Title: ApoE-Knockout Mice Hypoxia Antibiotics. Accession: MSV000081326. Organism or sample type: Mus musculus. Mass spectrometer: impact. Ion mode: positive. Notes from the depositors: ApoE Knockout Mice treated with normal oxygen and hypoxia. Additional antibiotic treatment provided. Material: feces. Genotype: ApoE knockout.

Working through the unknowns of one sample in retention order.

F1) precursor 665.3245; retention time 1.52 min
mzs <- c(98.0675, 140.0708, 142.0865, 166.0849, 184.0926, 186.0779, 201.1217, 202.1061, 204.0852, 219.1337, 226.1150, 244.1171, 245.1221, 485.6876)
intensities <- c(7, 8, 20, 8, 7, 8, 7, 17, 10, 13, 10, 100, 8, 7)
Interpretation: Small ions: 142.0865 C7H12NO2+, 140.0708 C7H10NO2+.

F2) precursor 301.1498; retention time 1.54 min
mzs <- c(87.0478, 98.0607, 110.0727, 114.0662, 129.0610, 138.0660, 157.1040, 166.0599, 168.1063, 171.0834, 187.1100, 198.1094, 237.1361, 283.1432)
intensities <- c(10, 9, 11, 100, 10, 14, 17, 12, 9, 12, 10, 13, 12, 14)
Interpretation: Small ions: 98.0607 C5H8NO+.

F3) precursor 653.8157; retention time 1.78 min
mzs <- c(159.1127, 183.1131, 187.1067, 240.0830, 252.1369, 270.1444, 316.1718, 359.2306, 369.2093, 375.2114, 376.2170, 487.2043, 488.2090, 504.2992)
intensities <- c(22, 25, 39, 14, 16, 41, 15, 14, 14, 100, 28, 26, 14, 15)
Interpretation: Small ions: 159.1127 C7H15N2O2+.

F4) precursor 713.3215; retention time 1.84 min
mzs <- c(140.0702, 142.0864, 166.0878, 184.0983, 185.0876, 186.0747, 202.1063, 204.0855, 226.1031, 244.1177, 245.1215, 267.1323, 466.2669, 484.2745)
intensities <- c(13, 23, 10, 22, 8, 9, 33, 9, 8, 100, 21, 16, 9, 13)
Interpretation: Small ions: 142.0864 C7H12NO2+.

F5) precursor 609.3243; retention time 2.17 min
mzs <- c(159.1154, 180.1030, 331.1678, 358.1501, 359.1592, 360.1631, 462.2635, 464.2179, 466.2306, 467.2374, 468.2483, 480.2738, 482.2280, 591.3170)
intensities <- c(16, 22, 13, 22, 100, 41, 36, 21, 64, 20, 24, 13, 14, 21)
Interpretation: Best ion formula, uncertain: C33H45N4O7+. A better scan would help confirm this. Estimated probability 0.51.
Annotated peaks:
  591.3170: C33H43N4O6+ loss of H2O
  482.2280: C26H32N3O6+
  480.2738: C29H38NO5+
  468.2483: C26H34N3O5+
  466.2306: C26H32N3O5+
  464.2179: C26H30N3O5+
  462.2635: C29H36NO4+
  359.1592: C19H23N2O5+
  358.1501: C19H22N2O5+•
  331.1678: C23H23O2+
Possible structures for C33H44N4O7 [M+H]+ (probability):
  CCC1=C(C)C(Cc2[nH]c(Cc3[nH]c(CC4NC(=O)C(C)=C4CCO)c(C)c3CCC(=O)O)c(CCC(=O)O)c2C)NC1=O: 14%
  none of these: 86%

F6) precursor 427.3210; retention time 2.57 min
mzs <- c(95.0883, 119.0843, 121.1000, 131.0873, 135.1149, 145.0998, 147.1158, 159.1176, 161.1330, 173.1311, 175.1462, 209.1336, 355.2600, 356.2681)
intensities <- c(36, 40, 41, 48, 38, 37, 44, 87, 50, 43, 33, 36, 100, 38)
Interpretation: The ion is C28H43O3+.

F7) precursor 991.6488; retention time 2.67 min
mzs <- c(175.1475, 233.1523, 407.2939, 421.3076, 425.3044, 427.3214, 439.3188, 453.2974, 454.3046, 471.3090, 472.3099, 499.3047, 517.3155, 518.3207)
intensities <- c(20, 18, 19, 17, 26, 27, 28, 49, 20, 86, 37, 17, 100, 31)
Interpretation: Unassigned.

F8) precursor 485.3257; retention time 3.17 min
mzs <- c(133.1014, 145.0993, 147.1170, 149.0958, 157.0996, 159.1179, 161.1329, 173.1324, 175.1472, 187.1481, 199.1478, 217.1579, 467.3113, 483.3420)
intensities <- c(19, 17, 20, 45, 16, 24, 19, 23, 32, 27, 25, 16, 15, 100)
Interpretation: The ion is C30H45O5+.
